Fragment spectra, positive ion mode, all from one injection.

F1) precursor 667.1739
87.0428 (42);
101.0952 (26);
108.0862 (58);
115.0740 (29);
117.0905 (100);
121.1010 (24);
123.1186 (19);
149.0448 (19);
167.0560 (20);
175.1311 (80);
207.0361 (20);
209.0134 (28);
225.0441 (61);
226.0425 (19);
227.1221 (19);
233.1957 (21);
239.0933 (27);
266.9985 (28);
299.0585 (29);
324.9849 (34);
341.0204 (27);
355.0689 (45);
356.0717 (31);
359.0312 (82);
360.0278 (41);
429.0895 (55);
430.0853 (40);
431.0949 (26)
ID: Reads as siloxane background ion. A better scan would help confirm this. Retention time: 8.5 min.

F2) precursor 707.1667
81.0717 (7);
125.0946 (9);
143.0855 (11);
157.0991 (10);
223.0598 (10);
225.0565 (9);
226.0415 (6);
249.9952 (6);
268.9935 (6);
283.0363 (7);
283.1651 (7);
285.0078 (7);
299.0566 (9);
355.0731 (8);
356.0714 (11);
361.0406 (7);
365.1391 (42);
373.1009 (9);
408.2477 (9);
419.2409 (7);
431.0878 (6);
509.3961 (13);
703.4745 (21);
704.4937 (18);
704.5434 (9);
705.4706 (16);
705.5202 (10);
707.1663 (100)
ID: Small ions: 143.0855 C11H11+. No confident formula. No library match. Retention time: 8.5 min.

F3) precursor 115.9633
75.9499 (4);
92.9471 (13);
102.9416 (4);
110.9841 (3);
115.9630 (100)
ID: Reads as inorganic or metal-containing ion. Retention time: 8.5 min.

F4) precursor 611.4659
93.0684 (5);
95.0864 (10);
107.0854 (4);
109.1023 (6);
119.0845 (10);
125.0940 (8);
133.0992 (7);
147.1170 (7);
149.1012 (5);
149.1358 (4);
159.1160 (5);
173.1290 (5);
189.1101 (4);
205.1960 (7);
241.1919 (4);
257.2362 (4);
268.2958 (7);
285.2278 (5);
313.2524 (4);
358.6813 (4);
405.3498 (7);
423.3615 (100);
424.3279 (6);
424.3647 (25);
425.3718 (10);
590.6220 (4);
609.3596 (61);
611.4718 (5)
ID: Assigned ions: 423.3615 C30H47O+, 405.3498 C30H45+, 159.1160 C12H15+, 147.1170 C11H15+, 119.0845 C9H11+, 107.0854 C8H11+. Best ion formula, uncertain: C39H63O5+. Retention time: 8.6 min.

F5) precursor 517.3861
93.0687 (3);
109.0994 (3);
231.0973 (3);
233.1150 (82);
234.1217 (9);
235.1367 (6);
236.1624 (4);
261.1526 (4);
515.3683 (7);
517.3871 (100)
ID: Likely formula C30H54O5 ([M+Na]+, ion C30H54NaO5+). A better scan would help confirm this. Retention time: 8.6 min.

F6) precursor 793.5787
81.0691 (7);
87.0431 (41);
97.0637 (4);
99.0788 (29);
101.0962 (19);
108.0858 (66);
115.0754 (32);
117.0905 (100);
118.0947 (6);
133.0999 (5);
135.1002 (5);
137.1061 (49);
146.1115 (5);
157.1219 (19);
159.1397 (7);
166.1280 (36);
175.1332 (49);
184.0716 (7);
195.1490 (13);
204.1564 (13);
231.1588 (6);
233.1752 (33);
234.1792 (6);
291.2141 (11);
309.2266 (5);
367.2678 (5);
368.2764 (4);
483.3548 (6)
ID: Small ions: 157.1219 C9H17O2+, 117.0905 C6H13O2+, 115.0754 C6H11O2+, 101.0962 C6H13O+, 81.0691 C6H9+. No confident formula. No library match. Retention time: 8.7 min.

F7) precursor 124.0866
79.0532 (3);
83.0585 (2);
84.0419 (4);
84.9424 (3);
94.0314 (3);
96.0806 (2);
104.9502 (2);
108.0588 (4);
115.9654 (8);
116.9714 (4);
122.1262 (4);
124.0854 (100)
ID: Best ion formula, uncertain: C6H10N3+. A better scan would help confirm this. Retention time: 8.7 min.

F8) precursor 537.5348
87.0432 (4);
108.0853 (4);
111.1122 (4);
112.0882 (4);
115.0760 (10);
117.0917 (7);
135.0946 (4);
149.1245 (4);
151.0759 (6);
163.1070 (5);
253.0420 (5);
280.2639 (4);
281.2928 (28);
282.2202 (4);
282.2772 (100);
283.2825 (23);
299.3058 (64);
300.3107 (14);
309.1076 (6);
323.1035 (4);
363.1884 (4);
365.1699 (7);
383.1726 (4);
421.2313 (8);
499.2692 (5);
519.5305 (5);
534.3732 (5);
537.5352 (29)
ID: Best ion formula, uncertain: C34H69N2O2+. A better scan would help confirm this. Retention time: 8.8 min.

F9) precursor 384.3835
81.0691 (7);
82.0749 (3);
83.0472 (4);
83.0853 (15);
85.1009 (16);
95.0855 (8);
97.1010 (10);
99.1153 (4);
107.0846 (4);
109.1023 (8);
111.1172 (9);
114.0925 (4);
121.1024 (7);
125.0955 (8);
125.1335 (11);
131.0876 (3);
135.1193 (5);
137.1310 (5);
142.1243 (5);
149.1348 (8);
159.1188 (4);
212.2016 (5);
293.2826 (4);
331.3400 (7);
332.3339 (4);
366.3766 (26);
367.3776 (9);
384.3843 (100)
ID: Best ion formula, uncertain: C24H50NO2+. Retention time: 8.8 min.

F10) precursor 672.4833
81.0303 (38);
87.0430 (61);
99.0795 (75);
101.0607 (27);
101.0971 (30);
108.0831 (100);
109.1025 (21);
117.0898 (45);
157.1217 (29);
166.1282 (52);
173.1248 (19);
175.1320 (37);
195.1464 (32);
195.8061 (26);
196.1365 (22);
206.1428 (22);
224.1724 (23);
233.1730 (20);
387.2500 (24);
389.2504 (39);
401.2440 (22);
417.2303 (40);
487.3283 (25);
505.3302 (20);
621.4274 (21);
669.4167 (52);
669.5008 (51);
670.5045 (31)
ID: Best ion formula, uncertain: C40H66NO7+. Retention time: 8.8 min.

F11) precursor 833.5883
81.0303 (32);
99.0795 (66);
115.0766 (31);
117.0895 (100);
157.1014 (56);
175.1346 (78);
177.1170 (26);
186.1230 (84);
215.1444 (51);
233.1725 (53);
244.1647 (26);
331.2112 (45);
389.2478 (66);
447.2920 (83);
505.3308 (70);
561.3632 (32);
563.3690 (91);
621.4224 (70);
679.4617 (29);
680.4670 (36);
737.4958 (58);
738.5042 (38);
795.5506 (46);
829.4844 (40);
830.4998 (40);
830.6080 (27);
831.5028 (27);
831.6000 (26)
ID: Small ions: 157.1014 C12H13+. No confident formula. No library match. Retention time: 8.8 min.

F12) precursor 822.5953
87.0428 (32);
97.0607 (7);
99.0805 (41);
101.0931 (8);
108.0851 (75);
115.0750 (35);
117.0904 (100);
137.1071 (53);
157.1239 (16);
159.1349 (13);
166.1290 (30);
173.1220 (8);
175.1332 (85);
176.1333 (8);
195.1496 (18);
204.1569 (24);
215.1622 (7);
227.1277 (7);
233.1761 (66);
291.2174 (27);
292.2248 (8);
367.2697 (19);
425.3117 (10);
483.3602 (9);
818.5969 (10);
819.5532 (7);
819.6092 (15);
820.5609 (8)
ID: Small ions: 137.1071 C8H13N2+, 117.0904 C6H13O2+, 115.0750 C6H11O2+, 99.0805 C6H11O+. No confident formula. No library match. Retention time: 8.8 min.

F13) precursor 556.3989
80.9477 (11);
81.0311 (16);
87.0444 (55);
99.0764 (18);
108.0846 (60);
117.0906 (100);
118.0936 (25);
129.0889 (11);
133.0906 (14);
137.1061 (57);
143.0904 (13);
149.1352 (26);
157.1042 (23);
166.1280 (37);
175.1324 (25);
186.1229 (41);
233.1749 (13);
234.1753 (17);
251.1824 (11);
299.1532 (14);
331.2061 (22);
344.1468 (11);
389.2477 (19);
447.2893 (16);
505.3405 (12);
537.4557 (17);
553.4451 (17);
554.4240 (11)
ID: Small ions: 117.0906 C6H13O2+, 87.0444 C4H7O2+. No confident formula. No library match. Retention time: 8.9 min.

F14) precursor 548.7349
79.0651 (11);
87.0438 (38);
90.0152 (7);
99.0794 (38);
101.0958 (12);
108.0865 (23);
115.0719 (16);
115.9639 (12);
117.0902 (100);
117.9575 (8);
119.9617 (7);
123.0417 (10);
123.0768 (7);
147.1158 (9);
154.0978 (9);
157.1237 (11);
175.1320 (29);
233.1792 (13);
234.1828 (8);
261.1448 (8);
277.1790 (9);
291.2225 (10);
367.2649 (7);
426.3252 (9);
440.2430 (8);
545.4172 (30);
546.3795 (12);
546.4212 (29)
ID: Small ions: 101.0958 C6H13O+, 87.0438 C4H7O2+. No confident formula. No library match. Retention time: 8.9 min.

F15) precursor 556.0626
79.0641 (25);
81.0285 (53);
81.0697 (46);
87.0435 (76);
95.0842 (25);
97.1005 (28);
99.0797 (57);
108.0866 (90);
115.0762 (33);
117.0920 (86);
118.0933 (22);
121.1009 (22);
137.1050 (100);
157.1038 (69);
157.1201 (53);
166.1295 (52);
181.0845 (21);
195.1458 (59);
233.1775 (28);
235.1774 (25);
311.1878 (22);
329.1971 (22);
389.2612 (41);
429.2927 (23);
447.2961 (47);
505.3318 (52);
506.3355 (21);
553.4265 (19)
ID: Best ion formula, uncertain: C22H18Cl2F6N3O3+. A better scan would help confirm this. Retention time: 8.9 min.

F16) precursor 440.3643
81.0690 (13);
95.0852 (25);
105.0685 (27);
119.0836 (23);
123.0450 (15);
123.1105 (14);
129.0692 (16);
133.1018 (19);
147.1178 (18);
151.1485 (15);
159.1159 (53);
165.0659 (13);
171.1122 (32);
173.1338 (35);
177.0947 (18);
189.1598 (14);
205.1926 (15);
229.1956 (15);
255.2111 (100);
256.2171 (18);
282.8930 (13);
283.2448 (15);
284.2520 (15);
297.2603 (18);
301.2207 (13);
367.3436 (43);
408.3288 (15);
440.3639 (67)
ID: Small ions: 171.1122 C8H15N2O2+, 159.1159 C12H15+, 129.0692 C10H9+, 95.0852 C7H11+. No confident formula. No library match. Retention time: 8.9 min.

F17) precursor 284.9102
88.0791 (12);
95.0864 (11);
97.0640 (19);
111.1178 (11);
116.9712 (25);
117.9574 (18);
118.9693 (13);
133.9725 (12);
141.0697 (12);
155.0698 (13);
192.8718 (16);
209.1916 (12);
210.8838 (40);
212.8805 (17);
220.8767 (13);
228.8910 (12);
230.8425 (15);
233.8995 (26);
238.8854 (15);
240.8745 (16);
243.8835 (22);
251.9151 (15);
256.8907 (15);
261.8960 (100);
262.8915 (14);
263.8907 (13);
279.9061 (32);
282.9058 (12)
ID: Reads as inorganic or metal-containing ion. Retention time: 8.9 min.

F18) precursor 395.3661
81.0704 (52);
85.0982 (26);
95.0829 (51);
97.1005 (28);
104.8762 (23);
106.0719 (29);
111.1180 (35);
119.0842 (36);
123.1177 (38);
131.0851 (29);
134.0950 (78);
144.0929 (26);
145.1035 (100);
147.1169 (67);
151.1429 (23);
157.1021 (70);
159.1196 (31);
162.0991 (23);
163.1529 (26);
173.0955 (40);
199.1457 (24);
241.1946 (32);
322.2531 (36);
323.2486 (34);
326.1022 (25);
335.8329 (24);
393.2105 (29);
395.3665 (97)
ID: Best ion formula, uncertain: C29H47+. A better scan would help confirm this. Much of the strong signal is not assigned to this ion. Retention time: 8.9 min.

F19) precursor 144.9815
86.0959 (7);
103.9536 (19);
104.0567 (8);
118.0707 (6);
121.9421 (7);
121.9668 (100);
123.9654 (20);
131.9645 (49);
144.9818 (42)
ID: Reads as inorganic or metal-containing ion. Retention time: 9.0 min.

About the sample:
Source: Homo sapiens
MS platform: maXis
Study design: Longitudinal fecal metabolomics of human infant stool samples collected at about months of age. The design is observational, with sample groups such as delivery mode (C-section or vaginal) and recent antibiotic use.
Treatment: antibiotic use within <1 month
Clinical group: born by C-section
Material: stool
Extract: 90% EtOH
Dataset: CMI - UVA Fecal Metabolomics Longitudinal Dataset
Tags: CMI, GNPS, Fecal, Metabolomics
